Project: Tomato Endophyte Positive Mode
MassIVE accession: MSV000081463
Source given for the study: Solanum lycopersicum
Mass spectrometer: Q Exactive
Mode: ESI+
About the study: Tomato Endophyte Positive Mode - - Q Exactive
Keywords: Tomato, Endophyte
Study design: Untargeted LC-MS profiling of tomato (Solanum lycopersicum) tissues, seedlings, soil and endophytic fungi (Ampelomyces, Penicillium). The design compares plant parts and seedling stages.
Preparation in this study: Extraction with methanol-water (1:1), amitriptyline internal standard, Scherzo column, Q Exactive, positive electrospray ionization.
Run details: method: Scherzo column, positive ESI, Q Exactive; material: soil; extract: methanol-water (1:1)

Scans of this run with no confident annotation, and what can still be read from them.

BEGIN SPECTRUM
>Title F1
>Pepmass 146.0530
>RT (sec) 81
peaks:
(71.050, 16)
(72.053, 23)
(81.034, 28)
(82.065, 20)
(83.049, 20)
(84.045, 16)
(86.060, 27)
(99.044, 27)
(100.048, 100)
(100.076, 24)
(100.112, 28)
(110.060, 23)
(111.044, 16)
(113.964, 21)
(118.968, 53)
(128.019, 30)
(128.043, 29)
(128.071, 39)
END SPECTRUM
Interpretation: Composition C6H9O4+; not identified further. What was isolated is the M+1 isotope of that ion.

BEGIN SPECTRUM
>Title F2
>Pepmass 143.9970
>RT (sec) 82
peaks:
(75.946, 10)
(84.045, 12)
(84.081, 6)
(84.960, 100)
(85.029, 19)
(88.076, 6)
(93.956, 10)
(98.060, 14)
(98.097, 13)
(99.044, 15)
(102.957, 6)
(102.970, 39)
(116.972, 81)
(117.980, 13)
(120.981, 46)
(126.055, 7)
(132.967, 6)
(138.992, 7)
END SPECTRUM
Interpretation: Reads as inorganic or metal-containing ion. A better scan would help confirm this. (p = 0.78)

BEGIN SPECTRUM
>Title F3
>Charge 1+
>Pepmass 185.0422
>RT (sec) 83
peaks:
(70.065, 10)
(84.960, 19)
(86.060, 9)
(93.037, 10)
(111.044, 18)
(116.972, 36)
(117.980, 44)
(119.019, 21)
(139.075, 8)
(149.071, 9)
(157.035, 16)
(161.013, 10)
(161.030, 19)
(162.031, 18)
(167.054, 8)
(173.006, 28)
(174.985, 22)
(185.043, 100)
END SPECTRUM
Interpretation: No annotation.
